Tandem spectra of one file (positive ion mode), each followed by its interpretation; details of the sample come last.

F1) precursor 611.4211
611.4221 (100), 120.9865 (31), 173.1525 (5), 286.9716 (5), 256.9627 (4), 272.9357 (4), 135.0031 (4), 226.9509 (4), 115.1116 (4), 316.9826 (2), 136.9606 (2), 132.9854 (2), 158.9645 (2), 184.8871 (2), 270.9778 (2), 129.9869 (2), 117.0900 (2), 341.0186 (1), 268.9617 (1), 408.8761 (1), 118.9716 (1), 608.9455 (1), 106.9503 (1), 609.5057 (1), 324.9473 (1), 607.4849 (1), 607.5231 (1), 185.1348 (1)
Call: Low-mass fragments fit 173.1525 C10H21O2+, 115.1116 C7H15O+. It comes off at 10.7 min.

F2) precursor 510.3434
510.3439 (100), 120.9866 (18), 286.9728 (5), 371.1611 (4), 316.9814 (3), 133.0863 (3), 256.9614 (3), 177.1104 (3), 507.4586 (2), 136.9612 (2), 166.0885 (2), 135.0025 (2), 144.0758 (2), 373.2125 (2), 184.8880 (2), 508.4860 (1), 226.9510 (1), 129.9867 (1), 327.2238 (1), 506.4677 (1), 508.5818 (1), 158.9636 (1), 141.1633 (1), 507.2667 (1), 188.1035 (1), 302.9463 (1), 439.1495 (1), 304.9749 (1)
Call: Low-mass fragments fit 144.0758 C5H10N3O2+, 141.1633 C10H21+. It comes off at 10.3 min.

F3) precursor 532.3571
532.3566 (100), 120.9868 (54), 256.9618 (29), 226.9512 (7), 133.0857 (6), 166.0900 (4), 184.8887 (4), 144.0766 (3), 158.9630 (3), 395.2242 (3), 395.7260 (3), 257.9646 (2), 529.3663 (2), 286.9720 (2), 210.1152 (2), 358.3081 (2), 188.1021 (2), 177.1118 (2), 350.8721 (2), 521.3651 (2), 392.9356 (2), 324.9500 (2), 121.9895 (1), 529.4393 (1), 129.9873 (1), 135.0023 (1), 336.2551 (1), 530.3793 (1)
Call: Low-mass fragments fit 144.0766 C5H10N3O2+, 133.0857 C6H13O3+. It comes off at 10.2 min.

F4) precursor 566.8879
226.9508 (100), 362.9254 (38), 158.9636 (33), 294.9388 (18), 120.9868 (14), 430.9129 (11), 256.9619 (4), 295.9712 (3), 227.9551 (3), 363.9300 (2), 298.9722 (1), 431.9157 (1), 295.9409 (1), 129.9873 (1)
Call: Likely inorganic or metal-containing ion. It comes off at 11.2 min.

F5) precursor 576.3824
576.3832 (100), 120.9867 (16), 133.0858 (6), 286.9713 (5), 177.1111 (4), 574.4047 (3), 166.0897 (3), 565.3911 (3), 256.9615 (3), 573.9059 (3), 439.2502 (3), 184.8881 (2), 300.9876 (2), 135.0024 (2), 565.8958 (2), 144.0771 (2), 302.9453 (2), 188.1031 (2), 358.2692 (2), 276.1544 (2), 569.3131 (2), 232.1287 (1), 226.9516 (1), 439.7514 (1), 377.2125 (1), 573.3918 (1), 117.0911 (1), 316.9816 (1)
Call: Low-mass fragments fit 133.0858 C6H13O3+, 117.0911 C6H13O2+. Often a marker: 133.0858 (polyethylene glycol unit); isomers are possible. It comes off at 10.2 min.

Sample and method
Source given for the study: culture-fungus
Instrument: maXis
Sample metadata: method: maXis QTOF LC-MS; material: fungal culture extract on rice medium; medium: rice
Dataset: Deep Sea Marine Fungus VLC Fractions
